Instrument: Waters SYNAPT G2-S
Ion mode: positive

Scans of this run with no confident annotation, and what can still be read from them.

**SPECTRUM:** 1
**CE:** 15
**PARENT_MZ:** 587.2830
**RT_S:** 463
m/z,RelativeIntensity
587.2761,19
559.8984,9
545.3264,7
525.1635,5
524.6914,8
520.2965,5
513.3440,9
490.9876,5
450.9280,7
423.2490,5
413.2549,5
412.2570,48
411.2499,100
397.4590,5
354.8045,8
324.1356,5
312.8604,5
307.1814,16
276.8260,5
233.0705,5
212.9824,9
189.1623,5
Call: Precursor loses C6H8O6 to 411.2499. Ion formula probably C30H44NaO10+.

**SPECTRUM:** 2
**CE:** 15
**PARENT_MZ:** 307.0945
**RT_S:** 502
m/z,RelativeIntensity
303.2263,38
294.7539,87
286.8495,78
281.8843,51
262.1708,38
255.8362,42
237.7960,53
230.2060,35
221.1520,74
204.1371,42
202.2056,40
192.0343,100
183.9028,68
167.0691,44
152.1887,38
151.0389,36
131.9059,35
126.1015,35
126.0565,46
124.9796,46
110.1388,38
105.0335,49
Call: By mass alone: 126.0565 C6H8NO2+.

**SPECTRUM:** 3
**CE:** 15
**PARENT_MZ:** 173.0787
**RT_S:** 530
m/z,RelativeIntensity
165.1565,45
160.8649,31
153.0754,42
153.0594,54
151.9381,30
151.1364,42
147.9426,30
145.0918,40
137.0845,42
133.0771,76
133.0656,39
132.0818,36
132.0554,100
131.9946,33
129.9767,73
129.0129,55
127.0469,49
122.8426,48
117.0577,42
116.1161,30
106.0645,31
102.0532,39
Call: No confident match or formula.

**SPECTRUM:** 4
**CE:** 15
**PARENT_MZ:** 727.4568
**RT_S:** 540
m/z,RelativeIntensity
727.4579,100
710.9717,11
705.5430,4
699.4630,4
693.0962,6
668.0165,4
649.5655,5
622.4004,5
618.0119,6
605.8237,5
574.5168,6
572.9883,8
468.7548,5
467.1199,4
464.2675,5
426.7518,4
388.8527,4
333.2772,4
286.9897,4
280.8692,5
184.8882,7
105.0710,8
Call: Precursor loses CO to 699.4630. By mass alone: 105.0710 C8H9+.
